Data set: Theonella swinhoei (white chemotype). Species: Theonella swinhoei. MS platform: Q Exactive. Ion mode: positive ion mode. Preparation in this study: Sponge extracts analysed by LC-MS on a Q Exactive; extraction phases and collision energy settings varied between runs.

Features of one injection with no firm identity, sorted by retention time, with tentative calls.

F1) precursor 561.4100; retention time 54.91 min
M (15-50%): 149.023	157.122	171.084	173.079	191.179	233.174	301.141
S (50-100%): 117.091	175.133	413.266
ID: By mass alone: 117.091 C6H13O2+.

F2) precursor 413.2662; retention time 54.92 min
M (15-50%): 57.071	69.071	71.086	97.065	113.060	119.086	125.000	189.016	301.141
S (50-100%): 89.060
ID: By mass alone: 119.086 C9H11+, 113.060 C6H9O2+, 97.065 C6H9O+, 89.060 C4H9O2+, 71.086 C5H11+, 69.071 C5H9+, 57.071 C4H9+. Possible markers: 89.060 (polyethylene glycol unit).

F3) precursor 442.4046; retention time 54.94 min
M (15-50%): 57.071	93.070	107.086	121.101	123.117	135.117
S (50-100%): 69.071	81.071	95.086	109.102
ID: By mass alone: 123.117 C9H15+, 121.101 C9H13+, 109.102 C8H13+, 107.086 C8H11+, 95.086 C7H11+, 93.070 C7H9+, 81.071 C6H9+, 69.071 C5H9+, 57.071 C4H9+.

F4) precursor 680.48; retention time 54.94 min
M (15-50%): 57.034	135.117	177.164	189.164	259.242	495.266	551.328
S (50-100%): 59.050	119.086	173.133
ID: By mass alone: 119.086 C9H11+, 59.050 C3H7O+, 57.034 C3H5O+.

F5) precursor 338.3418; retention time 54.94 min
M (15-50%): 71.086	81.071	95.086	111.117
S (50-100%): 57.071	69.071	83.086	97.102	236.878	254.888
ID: By mass alone: 111.117 C8H15+, 97.102 C7H13+, 95.086 C7H11+, 83.086 C6H11+, 81.071 C6H9+, 71.086 C5H11+, 69.071 C5H9+, 57.071 C4H9+.

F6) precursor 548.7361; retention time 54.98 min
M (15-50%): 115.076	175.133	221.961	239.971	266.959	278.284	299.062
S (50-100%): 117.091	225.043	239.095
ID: By mass alone: 117.091 C6H13O2+, 115.076 C6H11O2+.

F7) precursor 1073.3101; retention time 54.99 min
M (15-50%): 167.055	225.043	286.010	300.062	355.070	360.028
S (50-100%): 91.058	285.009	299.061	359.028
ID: Likely siloxane background ion.

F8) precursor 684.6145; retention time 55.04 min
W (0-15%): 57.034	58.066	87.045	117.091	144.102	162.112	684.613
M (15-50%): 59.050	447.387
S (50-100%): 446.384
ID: By mass alone: 87.045 C4H7O2+, 59.050 C3H7O+, 57.034 C3H5O+.

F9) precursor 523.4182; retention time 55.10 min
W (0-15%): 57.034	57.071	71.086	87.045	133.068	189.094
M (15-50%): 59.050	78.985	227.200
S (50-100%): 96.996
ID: By mass alone: 87.045 C4H7O2+, 71.086 C5H11+, 59.050 C3H7O+, 57.071 C4H9+, 57.034 C3H5O+.

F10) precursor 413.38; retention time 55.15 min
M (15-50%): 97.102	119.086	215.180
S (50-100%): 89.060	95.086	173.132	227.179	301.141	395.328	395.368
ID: By mass alone: 119.086 C9H11+, 97.102 C7H13+, 95.086 C7H11+, 89.060 C4H9O2+. Possible markers: 89.060 (polyethylene glycol unit).

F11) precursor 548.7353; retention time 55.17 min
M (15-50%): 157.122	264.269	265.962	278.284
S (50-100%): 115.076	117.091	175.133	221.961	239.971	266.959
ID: By mass alone: 117.091 C6H13O2+, 115.076 C6H11O2+.

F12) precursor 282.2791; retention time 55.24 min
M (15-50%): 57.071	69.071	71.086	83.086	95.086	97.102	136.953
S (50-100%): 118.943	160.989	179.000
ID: By mass alone: 97.102 C7H13+, 95.086 C7H11+, 83.086 C6H11+, 71.086 C5H11+, 69.071 C5H9+, 57.071 C4H9+.

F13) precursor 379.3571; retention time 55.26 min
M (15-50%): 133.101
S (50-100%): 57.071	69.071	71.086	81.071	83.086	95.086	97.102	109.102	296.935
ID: By mass alone: 109.102 C8H13+, 97.102 C7H13+, 95.086 C7H11+, 83.086 C6H11+, 81.071 C6H9+, 71.086 C5H11+, 69.071 C5H9+, 57.071 C4H9+.

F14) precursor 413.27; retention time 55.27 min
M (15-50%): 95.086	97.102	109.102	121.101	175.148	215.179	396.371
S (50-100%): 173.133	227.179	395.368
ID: By mass alone: 121.101 C9H13+, 109.102 C8H13+, 97.102 C7H13+, 95.086 C7H11+.

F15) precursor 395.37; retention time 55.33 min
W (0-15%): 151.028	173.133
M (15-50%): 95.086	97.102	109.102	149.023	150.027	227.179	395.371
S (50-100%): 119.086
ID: By mass alone: 119.086 C9H11+, 109.102 C8H13+, 97.102 C7H13+, 95.086 C7H11+.

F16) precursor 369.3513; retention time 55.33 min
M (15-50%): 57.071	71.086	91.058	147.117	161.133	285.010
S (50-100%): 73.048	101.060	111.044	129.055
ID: Likely siloxane background ion. This scan alone may not settle the call.

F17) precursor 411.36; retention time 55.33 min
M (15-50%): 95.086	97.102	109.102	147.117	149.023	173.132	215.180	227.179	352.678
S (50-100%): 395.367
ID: By mass alone: 109.102 C8H13+, 97.102 C7H13+, 95.086 C7H11+.

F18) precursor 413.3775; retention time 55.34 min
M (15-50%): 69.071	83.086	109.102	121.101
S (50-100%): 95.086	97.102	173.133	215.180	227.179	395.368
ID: By mass alone: 121.101 C9H13+, 109.102 C8H13+, 97.102 C7H13+, 95.086 C7H11+, 83.086 C6H11+, 69.071 C5H9+.

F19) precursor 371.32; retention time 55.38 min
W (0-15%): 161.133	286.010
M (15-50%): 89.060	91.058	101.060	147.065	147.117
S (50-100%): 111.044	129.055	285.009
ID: Likely siloxane background ion. This scan alone may not settle the call.

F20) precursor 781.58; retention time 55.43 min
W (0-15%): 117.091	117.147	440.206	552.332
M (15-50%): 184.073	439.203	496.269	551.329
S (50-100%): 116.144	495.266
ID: By mass alone: 117.091 C6H13O2+, 116.144 C7H18N+.

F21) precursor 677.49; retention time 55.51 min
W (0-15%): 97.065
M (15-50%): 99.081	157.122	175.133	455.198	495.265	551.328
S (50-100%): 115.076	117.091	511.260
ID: By mass alone: 115.076 C6H11O2+, 99.081 C6H11O+, 97.065 C6H9O+.

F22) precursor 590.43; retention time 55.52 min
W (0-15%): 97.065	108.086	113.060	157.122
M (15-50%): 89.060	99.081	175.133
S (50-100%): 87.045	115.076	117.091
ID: By mass alone: 117.091 C6H13O2+, 115.076 C6H11O2+, 113.060 C6H9O2+, 99.081 C6H11O+, 97.065 C6H9O+, 89.060 C4H9O2+, 87.045 C4H7O2+. Possible markers: 89.060 (polyethylene glycol unit).

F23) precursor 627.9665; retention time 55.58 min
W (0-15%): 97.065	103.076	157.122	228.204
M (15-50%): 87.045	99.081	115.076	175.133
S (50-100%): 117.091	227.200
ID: By mass alone: 117.091 C6H13O2+, 115.076 C6H11O2+, 103.076 C5H11O2+, 99.081 C6H11O+, 97.065 C6H9O+, 87.045 C4H7O2+.

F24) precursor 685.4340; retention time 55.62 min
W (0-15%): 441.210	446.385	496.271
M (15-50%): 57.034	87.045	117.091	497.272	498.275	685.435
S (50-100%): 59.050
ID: By mass alone: 117.091 C6H13O2+, 87.045 C4H7O2+, 59.050 C3H7O+, 57.034 C3H5O+.

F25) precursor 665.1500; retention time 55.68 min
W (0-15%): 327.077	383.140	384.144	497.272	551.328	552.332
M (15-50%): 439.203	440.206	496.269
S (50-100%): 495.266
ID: Likely siloxane background ion. This scan alone may not settle the call.

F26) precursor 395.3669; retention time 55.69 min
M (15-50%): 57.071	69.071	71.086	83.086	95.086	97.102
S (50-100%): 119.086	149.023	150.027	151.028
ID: By mass alone: 119.086 C9H11+, 97.102 C7H13+, 95.086 C7H11+, 83.086 C6H11+, 71.086 C5H11+, 69.071 C5H9+, 57.071 C4H9+.

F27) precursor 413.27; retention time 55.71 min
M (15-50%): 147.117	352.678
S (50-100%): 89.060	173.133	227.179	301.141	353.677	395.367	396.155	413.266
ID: By mass alone: 89.060 C4H9O2+. Possible markers: 89.060 (polyethylene glycol unit).

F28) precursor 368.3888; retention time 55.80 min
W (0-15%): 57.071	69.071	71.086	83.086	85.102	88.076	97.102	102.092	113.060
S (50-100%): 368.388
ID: By mass alone: 113.060 C6H9O2+, 102.092 C5H12NO+, 97.102 C7H13+, 88.076 C4H10NO+, 85.102 C6H13+, 83.086 C6H11+, 71.086 C5H11+, 69.071 C5H9+, 57.071 C4H9+.

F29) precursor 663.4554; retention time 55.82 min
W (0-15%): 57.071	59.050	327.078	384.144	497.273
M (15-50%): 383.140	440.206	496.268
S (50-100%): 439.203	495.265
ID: By mass alone: 59.050 C3H7O+, 57.071 C4H9+.

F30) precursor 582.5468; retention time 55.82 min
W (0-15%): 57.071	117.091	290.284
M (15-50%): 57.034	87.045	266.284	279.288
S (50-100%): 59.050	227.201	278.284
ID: By mass alone: 117.091 C6H13O2+, 87.045 C4H7O2+, 59.050 C3H7O+, 57.071 C4H9+, 57.034 C3H5O+.
